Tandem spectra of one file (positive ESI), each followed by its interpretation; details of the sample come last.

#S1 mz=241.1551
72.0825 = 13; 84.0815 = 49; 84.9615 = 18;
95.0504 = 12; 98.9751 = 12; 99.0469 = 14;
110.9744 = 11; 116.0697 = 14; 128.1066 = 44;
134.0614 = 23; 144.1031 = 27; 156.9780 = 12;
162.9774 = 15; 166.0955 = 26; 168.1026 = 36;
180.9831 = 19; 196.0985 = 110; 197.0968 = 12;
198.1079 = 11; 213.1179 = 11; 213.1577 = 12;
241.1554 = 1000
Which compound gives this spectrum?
Mass differences fit C2H7N to 196.0985. Small ions: 116.0697 C5H10NO2+, 84.0815 C5H10N+, 72.0825 C4H10N+. Possible markers: 84.0815 (lysine or pipecolate immonium). Formula candidates: C12H21N2O3+ 0.20. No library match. Observed at 0.4 min.

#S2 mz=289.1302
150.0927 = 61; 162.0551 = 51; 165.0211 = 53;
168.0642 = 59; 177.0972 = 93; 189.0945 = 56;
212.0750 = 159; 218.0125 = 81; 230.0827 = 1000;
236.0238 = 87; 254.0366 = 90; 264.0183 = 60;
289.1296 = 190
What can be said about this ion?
Formula candidates: C14H17N4O3+ 0.09. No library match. Observed at 0.8 min.

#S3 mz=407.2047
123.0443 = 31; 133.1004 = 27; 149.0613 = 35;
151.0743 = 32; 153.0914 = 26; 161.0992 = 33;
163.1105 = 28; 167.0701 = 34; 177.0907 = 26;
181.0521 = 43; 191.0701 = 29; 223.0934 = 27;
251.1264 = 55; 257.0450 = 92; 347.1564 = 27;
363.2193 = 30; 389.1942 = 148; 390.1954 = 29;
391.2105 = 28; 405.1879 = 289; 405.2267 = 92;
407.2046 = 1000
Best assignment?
Best ion formula, uncertain: C20H32NaO7+. This scan alone may not settle the call. Observed at 4.5 min.

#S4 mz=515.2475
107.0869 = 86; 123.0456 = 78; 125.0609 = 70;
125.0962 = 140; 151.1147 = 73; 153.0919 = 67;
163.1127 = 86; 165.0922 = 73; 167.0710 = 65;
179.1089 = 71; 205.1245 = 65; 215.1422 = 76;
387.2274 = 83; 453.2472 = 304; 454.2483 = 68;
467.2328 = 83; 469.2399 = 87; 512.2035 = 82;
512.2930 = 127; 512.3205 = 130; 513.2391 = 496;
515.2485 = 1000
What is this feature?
Mass differences fit CH2O2 to 469.2399. Small ions: 107.0869 C8H11+. No confident formula. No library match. Observed at 5.0 min.

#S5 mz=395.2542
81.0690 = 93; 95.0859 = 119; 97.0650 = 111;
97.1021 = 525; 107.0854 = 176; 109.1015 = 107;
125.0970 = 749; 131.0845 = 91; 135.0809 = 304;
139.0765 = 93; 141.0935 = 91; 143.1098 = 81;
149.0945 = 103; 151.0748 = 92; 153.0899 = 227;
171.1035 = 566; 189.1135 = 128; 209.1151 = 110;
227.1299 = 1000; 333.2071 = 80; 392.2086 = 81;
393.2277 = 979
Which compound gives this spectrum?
Small ions: 141.0935 C8H13O2+, 97.1021 C7H13+. No confident formula. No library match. Observed at 5.4 min.

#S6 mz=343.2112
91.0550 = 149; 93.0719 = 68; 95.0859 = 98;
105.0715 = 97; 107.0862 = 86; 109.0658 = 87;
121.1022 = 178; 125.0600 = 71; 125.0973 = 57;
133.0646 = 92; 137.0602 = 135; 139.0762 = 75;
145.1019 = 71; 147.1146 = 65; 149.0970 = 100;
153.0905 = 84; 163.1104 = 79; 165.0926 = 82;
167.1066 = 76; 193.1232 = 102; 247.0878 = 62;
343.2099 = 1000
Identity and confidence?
Best ion formula, uncertain: C18H31O6+. This spectrum alone may not be enough to confirm it. Estimated probability 0.58. Observed at 5.5 min.
Peak formulas, by exact mass: 91.0550: C7H7+; 93.0719: C7H9+; 95.0859: C7H11+; 105.0715: C8H9+; 107.0862: C8H11+; 109.0658: C7H9O+; 121.1022: C9H13+; 125.0600: C7H9O2+; 125.0973: C8H13O+; 133.0646: C9H9O+; 137.0602: C8H9O2+; 139.0762: C8H11O2+; 145.1019: C11H13+; 149.0970: C10H13O+; 153.0905: C9H13O2+; 165.0926: C10H13O2+; 167.1066: C10H15O2+; 193.1232: C12H17O2+; 343.2099: C18H31O6+ (precursor)

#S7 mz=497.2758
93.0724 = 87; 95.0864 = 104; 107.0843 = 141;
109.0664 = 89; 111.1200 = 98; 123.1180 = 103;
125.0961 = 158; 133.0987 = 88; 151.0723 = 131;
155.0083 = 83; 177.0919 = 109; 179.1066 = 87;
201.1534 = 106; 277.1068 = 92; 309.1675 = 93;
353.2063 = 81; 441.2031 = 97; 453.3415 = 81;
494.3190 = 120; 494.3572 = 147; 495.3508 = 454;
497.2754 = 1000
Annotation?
Small ions: 123.1180 C9H15+, 95.0864 C7H11+. No confident formula. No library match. Observed at 8.3 min.

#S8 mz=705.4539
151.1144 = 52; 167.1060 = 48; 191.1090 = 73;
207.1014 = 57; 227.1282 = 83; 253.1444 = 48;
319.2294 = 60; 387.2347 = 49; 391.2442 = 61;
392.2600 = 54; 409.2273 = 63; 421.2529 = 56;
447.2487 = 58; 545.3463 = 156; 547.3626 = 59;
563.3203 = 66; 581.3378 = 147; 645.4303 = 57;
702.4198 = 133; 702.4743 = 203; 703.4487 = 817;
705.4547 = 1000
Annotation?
Small ions: 151.1144 C10H15O+. No confident formula. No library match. Observed at 8.6 min.

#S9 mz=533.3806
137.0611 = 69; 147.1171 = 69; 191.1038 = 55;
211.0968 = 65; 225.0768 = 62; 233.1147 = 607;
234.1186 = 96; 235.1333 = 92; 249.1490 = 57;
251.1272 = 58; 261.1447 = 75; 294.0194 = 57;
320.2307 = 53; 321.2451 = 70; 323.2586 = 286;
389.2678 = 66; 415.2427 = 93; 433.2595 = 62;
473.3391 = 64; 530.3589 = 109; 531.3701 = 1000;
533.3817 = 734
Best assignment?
Best ion formula, uncertain: C30H54NaO6+. Observed at 8.6 min.

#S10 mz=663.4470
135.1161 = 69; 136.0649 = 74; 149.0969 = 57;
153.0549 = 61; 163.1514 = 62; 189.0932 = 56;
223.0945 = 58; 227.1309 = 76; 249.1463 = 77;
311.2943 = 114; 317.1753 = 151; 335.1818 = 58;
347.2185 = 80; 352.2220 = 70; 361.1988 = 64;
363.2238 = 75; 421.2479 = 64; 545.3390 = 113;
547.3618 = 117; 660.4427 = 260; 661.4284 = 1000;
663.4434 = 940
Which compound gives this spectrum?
No confident formula. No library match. Observed at 8.7 min.

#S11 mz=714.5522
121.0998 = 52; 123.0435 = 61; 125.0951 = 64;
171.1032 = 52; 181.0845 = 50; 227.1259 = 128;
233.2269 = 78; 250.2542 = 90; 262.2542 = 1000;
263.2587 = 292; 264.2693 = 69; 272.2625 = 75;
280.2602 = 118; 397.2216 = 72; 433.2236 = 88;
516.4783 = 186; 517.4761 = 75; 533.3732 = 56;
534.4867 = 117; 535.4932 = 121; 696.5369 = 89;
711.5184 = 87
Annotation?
A weak lead: HexCer 34:2;O3, C40H75NO9, [M+H]+. Estimated probability 0.50. Observed at 10.0 min.
Peak formulas, by exact mass: 123.0435: C7H7O2+; 171.1032: C9H15O3+; 233.2269: C17H29+; 250.2542: C17H32N+; 262.2542: C18H32N+; 264.2693: C18H34N+; 272.2625: C16H34NO2+; 516.4783: C34H62NO2+; 517.4761: C38H61+; 533.3732: C28H53O9+; 534.4867: C34H64NO3+; 535.4932: C38H63O+

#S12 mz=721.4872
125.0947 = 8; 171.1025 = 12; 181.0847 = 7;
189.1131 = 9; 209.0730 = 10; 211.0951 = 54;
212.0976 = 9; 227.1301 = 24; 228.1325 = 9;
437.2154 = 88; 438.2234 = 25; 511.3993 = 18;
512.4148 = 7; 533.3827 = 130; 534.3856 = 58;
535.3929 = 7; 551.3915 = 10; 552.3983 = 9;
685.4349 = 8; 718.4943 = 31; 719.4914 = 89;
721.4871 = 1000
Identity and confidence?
Best ion formula, uncertain: C39H70NaO10+. Observed at 10.0 min.
Peak formulas, by exact mass: 125.0947: C6H14NaO+; 171.1025: C9H15O3+; 181.0847: C8H14NaO3+; 189.1131: C9H17O4+; 211.0951: C9H16NaO4+; 227.1301: C12H19O4+; 437.2154: C21H34NaO8+; 535.3929: C28H55O9+; 551.3915: C30H56NaO7+; 721.4871: C39H70NaO10+ (precursor)

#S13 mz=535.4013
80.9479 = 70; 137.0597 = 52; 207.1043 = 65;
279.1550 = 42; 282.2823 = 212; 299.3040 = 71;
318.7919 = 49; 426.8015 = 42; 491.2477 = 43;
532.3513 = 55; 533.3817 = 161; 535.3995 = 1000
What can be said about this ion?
Best ion formula, uncertain: C30H56NaO6+. Another ion of the same compound would help confirm this. Observed at 10.3 min.

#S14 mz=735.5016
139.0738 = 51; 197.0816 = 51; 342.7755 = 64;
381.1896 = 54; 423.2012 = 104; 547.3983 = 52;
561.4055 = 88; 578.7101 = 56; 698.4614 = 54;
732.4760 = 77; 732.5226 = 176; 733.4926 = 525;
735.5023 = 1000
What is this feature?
Best ion formula, uncertain: C42H73KNaO6+. Another ion of the same compound would help confirm this. Observed at 10.3 min.

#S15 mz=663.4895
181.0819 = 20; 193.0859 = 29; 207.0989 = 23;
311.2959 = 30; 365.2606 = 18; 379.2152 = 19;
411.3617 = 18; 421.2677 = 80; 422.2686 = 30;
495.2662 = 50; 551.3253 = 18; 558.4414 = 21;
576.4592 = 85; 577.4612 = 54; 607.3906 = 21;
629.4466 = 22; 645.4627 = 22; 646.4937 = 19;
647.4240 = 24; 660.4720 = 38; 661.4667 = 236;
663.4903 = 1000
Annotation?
Best ion formula, uncertain: C36H68N2NaO7+. This scan alone may not settle the call. Observed at 10.6 min.

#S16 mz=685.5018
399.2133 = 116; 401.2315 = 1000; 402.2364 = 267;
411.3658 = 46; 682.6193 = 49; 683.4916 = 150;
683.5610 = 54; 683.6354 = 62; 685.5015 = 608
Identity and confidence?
Best ion formula, uncertain: C40H70NaO7+. Estimated probability 0.64. Observed at 11.1 min.
Peak formulas, by exact mass: 399.2133: C22H32NaO5+; 401.2315: C22H34NaO5+; 685.5015: C40H70NaO7+ (precursor)

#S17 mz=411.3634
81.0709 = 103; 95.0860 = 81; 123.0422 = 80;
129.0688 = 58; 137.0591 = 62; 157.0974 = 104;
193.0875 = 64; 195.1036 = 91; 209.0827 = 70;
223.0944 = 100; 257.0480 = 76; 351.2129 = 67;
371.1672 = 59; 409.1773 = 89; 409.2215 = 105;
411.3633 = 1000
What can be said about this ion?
Best ion formula, uncertain: C29H47O+. This scan alone may not settle the call. Observed at 11.3 min.

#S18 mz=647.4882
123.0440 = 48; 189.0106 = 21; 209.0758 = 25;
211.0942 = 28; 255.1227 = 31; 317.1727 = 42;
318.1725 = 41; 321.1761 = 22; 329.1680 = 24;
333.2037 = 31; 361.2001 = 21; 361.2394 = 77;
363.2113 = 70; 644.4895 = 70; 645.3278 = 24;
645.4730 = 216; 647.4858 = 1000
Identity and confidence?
Formula candidates: C34H67N2O9+ 0.12. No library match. Observed at 11.4 min.

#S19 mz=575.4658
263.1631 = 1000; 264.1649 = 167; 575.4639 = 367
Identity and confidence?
Formula candidates: C31H63N2O7+ 0.23. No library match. Observed at 11.9 min.

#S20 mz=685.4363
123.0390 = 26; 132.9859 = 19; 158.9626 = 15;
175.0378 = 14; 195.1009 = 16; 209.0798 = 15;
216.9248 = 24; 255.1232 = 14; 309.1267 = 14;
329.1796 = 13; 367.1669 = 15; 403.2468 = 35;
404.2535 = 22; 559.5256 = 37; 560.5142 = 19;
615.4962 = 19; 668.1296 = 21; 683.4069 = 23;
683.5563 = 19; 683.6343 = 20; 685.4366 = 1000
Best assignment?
Best ion formula, uncertain: C42H63NaO4P+. Another ion of the same compound would help confirm this. Observed at 12.1 min.

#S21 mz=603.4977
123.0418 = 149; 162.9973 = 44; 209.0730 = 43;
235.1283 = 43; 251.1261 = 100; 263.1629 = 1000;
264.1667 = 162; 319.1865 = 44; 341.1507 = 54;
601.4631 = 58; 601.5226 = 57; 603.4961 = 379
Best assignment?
Formula candidates: C33H67N2O7+ 0.20. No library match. Observed at 12.7 min.

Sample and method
Source: Homo sapiens
Instrument: maXis
Study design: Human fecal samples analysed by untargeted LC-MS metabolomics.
Preparation in this study: C18 reversed-phase UPLC coupled to Bruker Daltonics maXis Impact QTOF mass spectrometer.
Material: feces
Method: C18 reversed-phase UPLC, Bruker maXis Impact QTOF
Title: ONR - Human- QTOF
MassIVE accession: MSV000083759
